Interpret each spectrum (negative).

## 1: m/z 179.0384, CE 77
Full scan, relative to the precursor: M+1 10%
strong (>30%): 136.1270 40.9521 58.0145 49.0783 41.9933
Best ion formula, uncertain: C6H11O4S-. A better scan would help confirm this. Much of the strong signal is not assigned to this ion. Eluted at 1.2 min.

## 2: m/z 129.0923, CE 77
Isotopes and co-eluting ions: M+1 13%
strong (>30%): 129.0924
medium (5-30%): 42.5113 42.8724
Ion formula C7H13O2-; adduct and structure open. A better scan would help confirm this. Eluted at 1.2 min.

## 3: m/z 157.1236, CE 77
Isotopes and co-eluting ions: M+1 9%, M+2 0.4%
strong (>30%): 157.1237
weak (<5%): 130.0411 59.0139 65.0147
Likely formula C9H18O2 ([M-H]-, ion C9H17O2-). Eluted at 1.3 min.

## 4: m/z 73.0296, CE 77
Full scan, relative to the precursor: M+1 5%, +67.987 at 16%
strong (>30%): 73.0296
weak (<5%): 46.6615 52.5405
Ion formula C3H5O2-; adduct and structure open. A better scan would help confirm this. Eluted at 1.3 min.

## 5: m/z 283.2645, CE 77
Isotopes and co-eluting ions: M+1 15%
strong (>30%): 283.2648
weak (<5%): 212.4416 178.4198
Best ion formula, uncertain: C18H35O2-. A better scan would help confirm this. Eluted at 1.3 min.

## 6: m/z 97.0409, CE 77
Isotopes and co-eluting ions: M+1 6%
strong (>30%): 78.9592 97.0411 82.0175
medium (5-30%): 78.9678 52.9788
Ion formula C4H5N2O-; adduct and structure open. A better scan would help confirm this. Eluted at 1.3 min.

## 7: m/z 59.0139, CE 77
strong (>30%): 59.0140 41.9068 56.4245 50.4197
Ion formula C2H3O2-; adduct and structure open. A better scan would help confirm this. Much of the strong signal is not assigned to this ion. Eluted at 1.3 min.

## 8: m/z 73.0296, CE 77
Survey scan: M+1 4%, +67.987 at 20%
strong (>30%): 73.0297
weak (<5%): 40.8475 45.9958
Ion formula C3H5O2-; adduct and structure open. A better scan would help confirm this. Eluted at 1.3 min.

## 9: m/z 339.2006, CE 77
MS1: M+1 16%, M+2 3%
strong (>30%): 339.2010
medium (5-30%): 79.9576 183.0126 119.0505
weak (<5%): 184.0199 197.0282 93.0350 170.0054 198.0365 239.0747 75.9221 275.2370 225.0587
Likely calcium adduct ion: CaC13H35N2O3S-. Estimated probability 0.50. Eluted at 1.4 min.

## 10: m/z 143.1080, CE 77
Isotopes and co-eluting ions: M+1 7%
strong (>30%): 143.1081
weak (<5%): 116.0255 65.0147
Likely formula C8H16O2 ([M-H]-, ion C8H15O2-). Eluted at 1.4 min.

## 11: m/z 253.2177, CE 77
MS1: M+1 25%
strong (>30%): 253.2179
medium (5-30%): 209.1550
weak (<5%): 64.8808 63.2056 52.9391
Ion formula C16H29O2-; adduct and structure open. A better scan would help confirm this. Eluted at 1.4 min.

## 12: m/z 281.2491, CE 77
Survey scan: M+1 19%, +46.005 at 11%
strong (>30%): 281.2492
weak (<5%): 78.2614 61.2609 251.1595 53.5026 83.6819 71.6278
Ion formula C18H33O2-; adduct and structure open. A better scan would help confirm this. Eluted at 1.4 min.

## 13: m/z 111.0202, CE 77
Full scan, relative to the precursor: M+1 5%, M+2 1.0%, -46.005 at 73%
strong (>30%): 41.9986 [CNO- loss of C3H3NO] 111.0203 [precursor]
Ion formula C4H3N2O2-; adduct and structure open. A better scan would help confirm this. Estimated probability 0.98. Eluted at 1.4 min.

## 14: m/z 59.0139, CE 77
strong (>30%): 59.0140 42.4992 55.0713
Ion formula C2H3O2-; adduct and structure open. A better scan would help confirm this. Eluted at 1.4 min.

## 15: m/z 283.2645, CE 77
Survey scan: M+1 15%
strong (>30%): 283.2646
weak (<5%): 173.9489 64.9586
Ion formula C18H35O2-; adduct and structure open. A better scan would help confirm this. Eluted at 1.4 min.

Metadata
Organism: Escherichia coli
Instrument: Thermo Orbitrap Exploris 240
Preparation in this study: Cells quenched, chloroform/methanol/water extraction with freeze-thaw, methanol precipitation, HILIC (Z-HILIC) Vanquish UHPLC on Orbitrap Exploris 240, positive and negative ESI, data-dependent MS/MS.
Strain: clinical isolate
Material: bacterial cell pellet
Time: 0 h
Dose: 4x MIC
Dataset: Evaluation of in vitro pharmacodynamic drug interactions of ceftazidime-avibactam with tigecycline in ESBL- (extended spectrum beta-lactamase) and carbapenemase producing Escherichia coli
